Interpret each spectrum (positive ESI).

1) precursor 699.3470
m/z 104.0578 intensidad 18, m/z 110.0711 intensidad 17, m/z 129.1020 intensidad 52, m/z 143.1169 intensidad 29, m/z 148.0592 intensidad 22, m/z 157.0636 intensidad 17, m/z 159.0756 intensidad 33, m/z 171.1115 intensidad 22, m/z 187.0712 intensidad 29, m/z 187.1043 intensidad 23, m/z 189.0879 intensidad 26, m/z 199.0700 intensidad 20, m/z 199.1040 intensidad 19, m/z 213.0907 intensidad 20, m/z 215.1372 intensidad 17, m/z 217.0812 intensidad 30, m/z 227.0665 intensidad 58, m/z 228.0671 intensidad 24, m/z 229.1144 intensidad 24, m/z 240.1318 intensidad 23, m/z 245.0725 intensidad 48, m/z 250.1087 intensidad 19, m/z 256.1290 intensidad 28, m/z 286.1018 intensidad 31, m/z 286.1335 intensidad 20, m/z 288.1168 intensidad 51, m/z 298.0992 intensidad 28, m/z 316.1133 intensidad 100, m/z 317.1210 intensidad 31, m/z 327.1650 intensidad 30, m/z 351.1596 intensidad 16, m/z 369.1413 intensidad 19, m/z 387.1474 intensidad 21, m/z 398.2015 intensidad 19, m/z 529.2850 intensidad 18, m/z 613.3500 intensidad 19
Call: By mass alone: 159.0756 C6H11N2O3+. It comes off at 220 s.

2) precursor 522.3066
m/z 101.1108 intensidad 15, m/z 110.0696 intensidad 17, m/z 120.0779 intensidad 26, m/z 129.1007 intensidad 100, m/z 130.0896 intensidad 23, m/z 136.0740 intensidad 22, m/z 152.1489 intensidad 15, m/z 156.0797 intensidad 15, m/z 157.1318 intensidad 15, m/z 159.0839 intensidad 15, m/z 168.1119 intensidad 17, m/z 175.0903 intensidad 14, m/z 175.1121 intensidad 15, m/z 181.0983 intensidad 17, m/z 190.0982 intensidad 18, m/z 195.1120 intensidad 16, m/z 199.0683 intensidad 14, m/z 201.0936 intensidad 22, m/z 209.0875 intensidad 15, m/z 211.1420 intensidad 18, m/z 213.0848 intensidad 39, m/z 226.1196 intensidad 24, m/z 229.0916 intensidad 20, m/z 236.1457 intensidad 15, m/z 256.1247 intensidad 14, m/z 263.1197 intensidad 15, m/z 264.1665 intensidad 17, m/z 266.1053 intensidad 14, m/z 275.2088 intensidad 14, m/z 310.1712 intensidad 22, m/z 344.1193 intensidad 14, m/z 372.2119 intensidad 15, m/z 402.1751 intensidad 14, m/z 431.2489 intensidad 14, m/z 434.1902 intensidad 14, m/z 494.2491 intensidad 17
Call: By mass alone: 168.1119 C8H14N3O+, 156.0797 C11H10N+. It comes off at 218 s.

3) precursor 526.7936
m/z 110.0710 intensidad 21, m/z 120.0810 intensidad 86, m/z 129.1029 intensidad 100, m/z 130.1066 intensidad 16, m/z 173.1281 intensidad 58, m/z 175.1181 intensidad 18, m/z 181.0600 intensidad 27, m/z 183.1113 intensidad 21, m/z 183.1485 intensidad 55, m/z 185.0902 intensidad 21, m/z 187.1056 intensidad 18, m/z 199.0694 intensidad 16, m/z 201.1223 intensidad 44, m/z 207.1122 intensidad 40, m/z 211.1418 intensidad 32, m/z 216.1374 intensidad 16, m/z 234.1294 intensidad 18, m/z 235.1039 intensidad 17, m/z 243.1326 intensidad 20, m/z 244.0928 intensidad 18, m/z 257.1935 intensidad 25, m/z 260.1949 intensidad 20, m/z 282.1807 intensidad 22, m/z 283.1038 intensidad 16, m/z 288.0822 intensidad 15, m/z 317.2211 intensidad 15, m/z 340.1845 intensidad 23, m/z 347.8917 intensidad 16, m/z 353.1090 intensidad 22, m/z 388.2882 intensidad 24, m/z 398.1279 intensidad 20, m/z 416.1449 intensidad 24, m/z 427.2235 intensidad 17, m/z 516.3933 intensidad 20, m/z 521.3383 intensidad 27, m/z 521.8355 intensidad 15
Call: By mass alone: 120.0810 C8H10N+. Possible markers: 120.0810 (phenylalanine immonium). It comes off at 272 s.

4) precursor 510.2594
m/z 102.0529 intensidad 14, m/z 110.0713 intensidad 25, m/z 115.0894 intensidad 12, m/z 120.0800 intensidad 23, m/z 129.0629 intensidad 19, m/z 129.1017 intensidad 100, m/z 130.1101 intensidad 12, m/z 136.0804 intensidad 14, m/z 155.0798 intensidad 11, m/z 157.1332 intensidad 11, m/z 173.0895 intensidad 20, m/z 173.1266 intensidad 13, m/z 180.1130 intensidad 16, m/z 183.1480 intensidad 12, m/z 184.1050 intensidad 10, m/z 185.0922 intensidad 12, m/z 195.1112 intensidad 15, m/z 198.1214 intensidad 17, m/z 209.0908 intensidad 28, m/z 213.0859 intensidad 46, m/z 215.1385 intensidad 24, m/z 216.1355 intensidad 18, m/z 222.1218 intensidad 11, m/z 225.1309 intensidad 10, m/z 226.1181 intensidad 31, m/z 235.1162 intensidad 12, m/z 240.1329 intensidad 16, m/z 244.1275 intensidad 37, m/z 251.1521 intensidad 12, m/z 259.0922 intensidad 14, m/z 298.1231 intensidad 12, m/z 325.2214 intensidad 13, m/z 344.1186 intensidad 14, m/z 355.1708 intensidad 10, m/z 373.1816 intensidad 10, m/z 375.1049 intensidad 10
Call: By mass alone: 157.1332 C8H17N2O+, 120.0800 C8H10N+. Possible markers: 120.0800 (phenylalanine immonium). It comes off at 264 s.

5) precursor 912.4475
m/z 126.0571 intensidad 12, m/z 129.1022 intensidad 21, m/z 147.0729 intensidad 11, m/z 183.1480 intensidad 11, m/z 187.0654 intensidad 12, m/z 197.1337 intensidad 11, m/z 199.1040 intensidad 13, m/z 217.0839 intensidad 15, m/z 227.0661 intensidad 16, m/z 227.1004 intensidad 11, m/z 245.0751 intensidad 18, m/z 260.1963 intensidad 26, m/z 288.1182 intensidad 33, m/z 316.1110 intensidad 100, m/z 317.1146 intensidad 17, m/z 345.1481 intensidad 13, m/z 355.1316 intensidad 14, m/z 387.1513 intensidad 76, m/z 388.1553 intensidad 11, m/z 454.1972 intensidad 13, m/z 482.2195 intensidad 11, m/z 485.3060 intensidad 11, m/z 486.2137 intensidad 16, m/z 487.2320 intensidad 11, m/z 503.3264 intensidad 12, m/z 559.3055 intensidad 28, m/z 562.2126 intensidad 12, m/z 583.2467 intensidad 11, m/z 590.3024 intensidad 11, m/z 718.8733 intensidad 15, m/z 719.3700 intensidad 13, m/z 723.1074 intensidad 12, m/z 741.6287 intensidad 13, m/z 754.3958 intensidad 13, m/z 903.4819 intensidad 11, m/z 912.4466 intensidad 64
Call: No annotation. It comes off at 224 s.

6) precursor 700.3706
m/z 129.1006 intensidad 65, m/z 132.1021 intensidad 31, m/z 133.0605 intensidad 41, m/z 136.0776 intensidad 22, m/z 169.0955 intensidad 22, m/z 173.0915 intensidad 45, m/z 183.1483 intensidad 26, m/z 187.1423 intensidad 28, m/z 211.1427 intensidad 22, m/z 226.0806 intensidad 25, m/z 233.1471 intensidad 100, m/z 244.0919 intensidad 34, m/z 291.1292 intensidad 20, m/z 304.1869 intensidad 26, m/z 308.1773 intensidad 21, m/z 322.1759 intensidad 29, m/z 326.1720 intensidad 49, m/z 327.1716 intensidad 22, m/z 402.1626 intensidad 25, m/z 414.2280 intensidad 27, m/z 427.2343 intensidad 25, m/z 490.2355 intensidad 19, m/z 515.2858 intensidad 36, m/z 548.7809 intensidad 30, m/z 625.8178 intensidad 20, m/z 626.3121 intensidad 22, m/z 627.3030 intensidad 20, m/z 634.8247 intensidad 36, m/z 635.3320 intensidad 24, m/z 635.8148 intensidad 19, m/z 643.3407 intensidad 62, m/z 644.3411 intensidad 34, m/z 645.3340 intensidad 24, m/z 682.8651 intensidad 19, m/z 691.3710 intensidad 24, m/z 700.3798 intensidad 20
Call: By mass alone: 132.1021 C6H14NO2+. It comes off at 234 s.

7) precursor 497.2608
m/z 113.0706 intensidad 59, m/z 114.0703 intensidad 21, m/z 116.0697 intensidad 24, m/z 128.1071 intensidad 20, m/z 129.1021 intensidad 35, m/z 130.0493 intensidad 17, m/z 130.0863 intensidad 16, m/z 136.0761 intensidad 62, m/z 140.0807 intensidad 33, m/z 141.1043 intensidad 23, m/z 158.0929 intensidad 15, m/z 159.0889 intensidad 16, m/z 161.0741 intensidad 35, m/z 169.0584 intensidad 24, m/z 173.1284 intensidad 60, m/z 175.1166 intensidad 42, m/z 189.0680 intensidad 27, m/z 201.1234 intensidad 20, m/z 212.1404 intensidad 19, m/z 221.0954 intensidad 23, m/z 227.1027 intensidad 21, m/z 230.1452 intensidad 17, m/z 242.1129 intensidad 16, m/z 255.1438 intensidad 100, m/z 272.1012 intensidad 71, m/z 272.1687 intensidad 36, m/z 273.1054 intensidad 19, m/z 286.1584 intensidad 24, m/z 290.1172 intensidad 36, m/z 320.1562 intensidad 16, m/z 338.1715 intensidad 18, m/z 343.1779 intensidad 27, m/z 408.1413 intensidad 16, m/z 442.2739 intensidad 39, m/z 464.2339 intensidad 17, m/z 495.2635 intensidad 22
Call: By mass alone: 140.0807 C6H10N3O+, 136.0761 C8H10NO+, 130.0863 C6H12NO2+, 130.0493 C5H8NO3+, 128.1071 C7H14NO+, 116.0697 C5H10NO2+, 113.0706 C5H9N2O+. Possible markers: 136.0761 (tyrosine immonium). It comes off at 238 s.

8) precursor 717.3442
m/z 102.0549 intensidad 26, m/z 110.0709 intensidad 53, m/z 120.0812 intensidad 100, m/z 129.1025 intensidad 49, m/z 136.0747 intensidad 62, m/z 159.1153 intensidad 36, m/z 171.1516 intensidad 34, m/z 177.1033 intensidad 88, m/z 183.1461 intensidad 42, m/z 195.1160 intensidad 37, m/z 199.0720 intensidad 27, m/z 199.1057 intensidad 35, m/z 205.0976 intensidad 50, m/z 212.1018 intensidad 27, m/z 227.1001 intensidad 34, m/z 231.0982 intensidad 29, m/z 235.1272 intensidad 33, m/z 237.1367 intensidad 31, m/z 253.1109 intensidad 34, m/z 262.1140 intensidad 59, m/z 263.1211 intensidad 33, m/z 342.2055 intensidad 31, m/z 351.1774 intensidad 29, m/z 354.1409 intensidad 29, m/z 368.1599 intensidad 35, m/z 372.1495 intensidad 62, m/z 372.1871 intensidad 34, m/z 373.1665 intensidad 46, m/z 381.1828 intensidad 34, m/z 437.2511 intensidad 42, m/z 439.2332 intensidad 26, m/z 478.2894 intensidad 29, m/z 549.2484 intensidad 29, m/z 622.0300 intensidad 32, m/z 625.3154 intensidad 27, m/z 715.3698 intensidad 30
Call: Ion formula probably C34H49N6O11+. It comes off at 262 s.
Ranked candidates for C34H48N6O11 [M+H]+: CC(C)CC(NC(=O)C(Cc1ccccc1)NC(=O)CNC(=O)CNC(=O)C(N)Cc1ccc(O)cc1)C(=O)NC1OC(CO)C(O)C(O)C1O (30%); CC(C)CC(NC(=O)C(Cc1ccccc1)NC(=O)CNC(=O)CNC(=O)C(N)Cc1ccc(O)cc1)C(=O)NC1C(O)OC(CO)C(O)C1O (5%); CC(C)CC(NC(=O)C(Cc1ccccc1)NC(=O)CNC(=O)CNC(=O)C(N)Cc1ccc(O)cc1)C(=O)NCC1OC(O)C(O)C(O)C1O (4%); not listed (61%)
Assigned peaks: 102.0549 C4H8NO2+; 110.0709 C5H8N3+; 120.0812 C8H10N+; 136.0747 C8H10NO+; 159.1153 C12H15+; 195.1160 C15H15+; 199.0720 C9H7N6+; 205.0976 C11H13N2O2+; 212.1018 C9H14N3O3+; 231.0982 C10H11N6O+; 235.1272 C9H19N2O5+; 237.1367 C16H17N2+; 262.1140 C8H16N5O5+; 342.2055 C21H28NO3+; 368.1599 C20H22N3O4+; 478.2894 C25H40N3O6+; 625.3154 C28H45N6O10+ loss of C6H4O

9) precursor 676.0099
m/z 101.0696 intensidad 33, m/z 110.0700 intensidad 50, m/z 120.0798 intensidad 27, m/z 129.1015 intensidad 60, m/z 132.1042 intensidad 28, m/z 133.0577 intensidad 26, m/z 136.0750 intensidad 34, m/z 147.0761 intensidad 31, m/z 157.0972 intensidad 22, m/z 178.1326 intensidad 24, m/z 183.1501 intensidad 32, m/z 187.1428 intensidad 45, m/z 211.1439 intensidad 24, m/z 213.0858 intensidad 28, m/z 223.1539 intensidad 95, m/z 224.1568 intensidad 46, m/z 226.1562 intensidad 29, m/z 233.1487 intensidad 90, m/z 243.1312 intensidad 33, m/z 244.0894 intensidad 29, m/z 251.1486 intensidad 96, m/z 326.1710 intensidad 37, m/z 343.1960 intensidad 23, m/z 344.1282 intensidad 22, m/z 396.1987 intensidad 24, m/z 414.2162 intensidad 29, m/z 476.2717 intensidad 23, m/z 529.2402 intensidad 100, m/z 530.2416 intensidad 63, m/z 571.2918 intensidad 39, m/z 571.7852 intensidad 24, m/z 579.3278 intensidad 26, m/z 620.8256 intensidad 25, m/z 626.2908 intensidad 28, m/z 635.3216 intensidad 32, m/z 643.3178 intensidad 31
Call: By mass alone: 120.0798 C8H10N+, 110.0700 C5H8N3+, 101.0696 C4H9N2O+. Possible markers: 120.0798 (phenylalanine immonium), 110.0700 (histidine immonium). It comes off at 254 s.

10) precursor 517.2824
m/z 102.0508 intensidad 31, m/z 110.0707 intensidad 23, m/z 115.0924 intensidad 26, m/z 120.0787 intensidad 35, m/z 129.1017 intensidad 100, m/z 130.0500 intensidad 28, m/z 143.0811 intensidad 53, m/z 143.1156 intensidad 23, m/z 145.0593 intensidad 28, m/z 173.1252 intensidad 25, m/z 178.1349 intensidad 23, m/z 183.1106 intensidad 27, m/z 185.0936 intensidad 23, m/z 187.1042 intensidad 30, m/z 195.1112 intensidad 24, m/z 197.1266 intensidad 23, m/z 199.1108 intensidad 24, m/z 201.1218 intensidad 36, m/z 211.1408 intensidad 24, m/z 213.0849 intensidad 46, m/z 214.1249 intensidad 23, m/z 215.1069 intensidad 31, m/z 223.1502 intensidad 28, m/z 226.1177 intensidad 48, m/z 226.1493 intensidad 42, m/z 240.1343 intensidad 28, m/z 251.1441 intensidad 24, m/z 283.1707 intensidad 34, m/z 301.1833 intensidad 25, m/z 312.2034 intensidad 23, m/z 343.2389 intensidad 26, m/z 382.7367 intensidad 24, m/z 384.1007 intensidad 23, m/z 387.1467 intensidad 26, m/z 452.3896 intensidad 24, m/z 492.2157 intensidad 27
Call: By mass alone: 145.0593 C5H9N2O3+, 130.0500 C5H8NO3+, 110.0707 C5H8N3+. Possible markers: 110.0707 (histidine immonium). It comes off at 252 s.

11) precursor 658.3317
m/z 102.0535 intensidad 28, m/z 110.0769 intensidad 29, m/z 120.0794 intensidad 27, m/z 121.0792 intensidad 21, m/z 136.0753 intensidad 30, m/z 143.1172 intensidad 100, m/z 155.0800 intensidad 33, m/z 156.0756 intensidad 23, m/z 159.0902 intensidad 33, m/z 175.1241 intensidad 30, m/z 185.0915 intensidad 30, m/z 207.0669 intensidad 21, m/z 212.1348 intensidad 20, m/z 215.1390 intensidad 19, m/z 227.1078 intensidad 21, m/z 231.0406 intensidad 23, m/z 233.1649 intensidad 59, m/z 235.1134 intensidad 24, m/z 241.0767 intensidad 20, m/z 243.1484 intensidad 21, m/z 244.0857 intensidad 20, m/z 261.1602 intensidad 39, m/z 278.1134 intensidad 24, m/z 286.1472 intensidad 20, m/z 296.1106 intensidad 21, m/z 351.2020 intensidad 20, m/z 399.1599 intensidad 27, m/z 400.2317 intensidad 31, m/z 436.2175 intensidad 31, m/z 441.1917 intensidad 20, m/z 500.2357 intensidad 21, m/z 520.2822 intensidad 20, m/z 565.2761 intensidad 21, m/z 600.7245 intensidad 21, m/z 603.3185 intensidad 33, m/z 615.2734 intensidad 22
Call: By mass alone: 159.0902 C10H11N2+, 156.0756 C6H10N3O2+. Possible markers: 159.0902 (tryptophan immonium). It comes off at 253 s.

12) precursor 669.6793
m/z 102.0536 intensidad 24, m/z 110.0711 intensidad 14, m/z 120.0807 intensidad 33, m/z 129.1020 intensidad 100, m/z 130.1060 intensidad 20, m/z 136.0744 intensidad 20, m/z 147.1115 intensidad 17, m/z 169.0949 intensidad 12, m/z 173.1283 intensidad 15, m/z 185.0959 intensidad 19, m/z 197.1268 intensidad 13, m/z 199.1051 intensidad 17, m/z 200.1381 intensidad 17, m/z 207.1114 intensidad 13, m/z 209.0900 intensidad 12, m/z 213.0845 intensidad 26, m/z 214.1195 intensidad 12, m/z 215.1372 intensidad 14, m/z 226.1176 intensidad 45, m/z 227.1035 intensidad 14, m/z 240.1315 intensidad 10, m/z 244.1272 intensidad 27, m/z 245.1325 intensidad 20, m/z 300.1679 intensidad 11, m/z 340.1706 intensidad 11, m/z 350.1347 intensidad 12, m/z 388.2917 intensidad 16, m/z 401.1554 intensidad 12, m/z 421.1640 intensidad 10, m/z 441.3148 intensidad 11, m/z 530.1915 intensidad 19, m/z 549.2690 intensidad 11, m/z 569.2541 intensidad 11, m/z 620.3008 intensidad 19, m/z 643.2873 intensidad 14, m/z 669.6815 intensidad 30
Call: By mass alone: 147.1115 C6H15N2O2+, 120.0807 C8H10N+, 102.0536 C4H8NO2+. Possible markers: 120.0807 (phenylalanine immonium). It comes off at 242 s.

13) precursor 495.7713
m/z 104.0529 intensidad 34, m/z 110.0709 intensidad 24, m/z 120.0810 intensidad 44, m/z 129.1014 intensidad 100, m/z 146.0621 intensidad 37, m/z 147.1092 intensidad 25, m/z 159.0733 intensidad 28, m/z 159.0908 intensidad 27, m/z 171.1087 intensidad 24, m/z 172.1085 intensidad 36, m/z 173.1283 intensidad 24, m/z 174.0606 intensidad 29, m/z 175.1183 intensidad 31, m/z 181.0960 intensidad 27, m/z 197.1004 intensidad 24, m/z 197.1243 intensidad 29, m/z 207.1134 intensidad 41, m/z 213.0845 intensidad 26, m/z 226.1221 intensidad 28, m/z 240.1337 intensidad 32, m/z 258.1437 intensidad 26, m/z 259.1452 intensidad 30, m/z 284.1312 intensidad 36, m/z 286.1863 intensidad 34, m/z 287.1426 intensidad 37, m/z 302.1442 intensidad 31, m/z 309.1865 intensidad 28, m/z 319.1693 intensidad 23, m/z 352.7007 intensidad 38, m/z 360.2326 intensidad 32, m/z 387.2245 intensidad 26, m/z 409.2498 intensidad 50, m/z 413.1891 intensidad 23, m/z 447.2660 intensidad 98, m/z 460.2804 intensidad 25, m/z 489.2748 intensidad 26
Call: By mass alone: 159.0908 C10H11N2+, 120.0810 C8H10N+. Possible markers: 159.0908 (tryptophan immonium), 120.0810 (phenylalanine immonium). It comes off at 226 s.

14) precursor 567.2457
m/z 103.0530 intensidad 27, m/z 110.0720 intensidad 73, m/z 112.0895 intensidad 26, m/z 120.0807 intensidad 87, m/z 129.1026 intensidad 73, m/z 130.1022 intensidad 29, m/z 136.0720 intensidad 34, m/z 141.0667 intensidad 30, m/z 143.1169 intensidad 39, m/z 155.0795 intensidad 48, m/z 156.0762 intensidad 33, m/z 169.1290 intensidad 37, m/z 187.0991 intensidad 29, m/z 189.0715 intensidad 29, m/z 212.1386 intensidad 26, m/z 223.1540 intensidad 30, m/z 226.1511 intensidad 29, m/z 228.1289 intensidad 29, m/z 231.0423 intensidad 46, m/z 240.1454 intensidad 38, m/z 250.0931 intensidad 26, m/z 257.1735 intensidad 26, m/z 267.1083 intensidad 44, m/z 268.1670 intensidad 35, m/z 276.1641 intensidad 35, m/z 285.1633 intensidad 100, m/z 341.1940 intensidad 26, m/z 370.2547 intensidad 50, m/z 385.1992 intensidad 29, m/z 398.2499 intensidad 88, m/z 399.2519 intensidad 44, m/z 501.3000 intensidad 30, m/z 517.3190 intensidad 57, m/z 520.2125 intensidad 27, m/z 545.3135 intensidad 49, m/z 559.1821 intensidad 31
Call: By mass alone: 120.0807 C8H10N+, 103.0530 C8H7+. Possible markers: 120.0807 (phenylalanine immonium). It comes off at 245 s.

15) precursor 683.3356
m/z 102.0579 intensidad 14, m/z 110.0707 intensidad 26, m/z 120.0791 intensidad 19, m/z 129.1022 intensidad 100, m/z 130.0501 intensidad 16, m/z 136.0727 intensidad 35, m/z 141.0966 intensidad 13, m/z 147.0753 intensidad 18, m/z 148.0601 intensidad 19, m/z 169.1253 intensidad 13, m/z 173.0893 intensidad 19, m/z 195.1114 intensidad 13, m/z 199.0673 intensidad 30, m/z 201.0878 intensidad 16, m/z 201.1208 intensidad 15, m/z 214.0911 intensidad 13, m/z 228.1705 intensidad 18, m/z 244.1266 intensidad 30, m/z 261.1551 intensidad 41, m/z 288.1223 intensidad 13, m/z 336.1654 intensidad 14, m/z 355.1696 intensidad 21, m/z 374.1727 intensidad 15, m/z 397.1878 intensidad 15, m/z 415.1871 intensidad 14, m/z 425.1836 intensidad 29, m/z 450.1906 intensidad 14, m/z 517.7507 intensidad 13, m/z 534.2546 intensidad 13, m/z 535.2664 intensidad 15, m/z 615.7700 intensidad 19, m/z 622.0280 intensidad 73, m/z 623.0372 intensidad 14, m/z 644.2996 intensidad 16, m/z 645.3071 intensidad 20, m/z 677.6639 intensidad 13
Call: By mass alone: 147.0753 C5H11N2O3+, 130.0501 C5H8NO3+. It comes off at 220 s.

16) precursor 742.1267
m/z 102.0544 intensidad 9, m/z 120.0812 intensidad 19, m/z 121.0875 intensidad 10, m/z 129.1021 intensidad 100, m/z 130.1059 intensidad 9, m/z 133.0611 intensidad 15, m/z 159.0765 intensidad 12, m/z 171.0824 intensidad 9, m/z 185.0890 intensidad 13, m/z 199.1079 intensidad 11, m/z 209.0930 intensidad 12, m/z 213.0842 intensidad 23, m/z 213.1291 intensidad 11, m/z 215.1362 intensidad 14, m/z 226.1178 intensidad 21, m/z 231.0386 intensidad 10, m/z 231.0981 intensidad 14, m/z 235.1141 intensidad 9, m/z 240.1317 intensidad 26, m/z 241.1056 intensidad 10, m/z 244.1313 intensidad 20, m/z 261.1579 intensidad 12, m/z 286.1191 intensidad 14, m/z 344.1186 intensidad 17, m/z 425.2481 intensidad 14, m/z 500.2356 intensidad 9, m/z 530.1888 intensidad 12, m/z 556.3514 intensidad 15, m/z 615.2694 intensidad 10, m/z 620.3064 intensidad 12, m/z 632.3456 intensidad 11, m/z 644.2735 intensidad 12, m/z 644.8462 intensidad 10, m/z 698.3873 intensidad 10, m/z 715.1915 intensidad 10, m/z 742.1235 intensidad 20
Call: By mass alone: 120.0812 C8H10N+, 102.0544 C4H8NO2+. Possible markers: 120.0812 (phenylalanine immonium). It comes off at 222 s.

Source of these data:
Species: Mus musculus
Instrument: maXis
Preparation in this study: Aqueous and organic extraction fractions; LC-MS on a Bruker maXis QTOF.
This injection: extract: aqueous
Dataset: Mouse dataset
